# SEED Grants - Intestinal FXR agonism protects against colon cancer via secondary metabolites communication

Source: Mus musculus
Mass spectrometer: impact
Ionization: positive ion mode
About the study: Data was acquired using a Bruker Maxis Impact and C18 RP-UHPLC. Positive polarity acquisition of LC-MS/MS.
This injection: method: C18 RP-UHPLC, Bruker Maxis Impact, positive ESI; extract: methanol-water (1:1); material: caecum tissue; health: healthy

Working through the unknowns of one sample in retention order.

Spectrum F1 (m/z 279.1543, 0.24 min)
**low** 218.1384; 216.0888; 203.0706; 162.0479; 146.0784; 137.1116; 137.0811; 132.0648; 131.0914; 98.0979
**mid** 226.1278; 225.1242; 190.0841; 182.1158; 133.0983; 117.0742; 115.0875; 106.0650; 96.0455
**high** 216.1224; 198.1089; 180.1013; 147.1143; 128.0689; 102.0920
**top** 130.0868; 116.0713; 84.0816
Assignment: Likely formula C11H22N2O6 ([M+H]+, ion C11H23N2O6+). A better scan would help confirm this.
Assigned peaks: 84.0816 = C5H10N+; 102.0920 = C5H12NO+; 106.0650 = C7H8N+; 116.0713 = C5H10NO2+; 130.0868 = C6H12NO2+; 132.0648 = C5H10NO3+; 137.0811 = C5H13O4+; 180.1013 = C10H14NO2+ (CH9NO4 lost); 216.1224 = C10H18NO4+ (CH5NO2 lost); 218.1384 = C10H20NO4+ (CH3NO2 lost); 226.1278 = C8H20NO6+ (C3H3N lost)
Chance of each structure for C11H22N2O6 [M+H]+: 0.32 NC(CCCCNCC(=O)C(O)C(O)CO)C(=O)O; 0.24 NC(CCCCNCC1(O)OCC(O)C1O)C(=O)O; 0.44 not listed

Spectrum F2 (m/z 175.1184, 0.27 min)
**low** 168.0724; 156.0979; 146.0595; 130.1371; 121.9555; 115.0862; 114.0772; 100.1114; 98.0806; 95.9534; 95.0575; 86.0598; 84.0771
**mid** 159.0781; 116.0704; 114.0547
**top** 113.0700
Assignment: Tentatively Arginine, NC(N)=NCCCC(N)C(=O)O (C6H14N4O2, [M+H]+). A better scan would help confirm this.
Assigned peaks: 86.0598 = C4H8NO+ (C2H7N3O lost); 113.0700 = C5H9N2O+ (CH6N2O lost); 114.0547 = C5H8NO2+ (CH7N3 lost); 115.0862 = C5H11N2O+ (CH4N2O lost); 116.0704 = C5H10NO2+ (CH5N3 lost)
Chance of each structure for C6H14N4O2 [M+H]+: 0.54 Arginine, NC(N)=NCCCC(N)C(=O)O; 0.06 3-amino-5-(diaminomethylideneamino)pentanoic acid, N=C(N)NCCC(N)CC(=O)O; 0.40 not listed

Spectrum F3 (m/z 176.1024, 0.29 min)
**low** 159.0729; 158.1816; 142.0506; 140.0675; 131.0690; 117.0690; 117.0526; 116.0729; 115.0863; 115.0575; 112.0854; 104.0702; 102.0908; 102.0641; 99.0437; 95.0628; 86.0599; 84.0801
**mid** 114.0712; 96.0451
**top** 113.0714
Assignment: Likely Citrulline, NC(=O)NCCCC(N)C(=O)O (C6H13N3O3, [M+H]+). Likely class: Carboxylic acids and derivatives. A better scan would help confirm this.
Assigned peaks: 84.0801 = C5H10N+ (CH4N2O3 lost); 86.0599 = C4H8NO+ (C2H6N2O2 lost); 96.0451 = C5H6NO+ (CH8N2O2 lost); 99.0437 = C5H7O2+ (CH7N3O lost); 102.0908 = C5H12NO+ (CH2N2O2 lost); 104.0702 = C4H10NO2+ (*CCC(N)C(=O)O); 113.0714 = C5H9N2O+ (CH5NO2 lost); 115.0863 = C5H11N2O+ (CH3NO2 lost)
Chance of each structure for C6H13N3O3 [M+H]+: 0.87 Citrulline, NC(=O)NCCCC(N)C(=O)O; 0.13 not listed
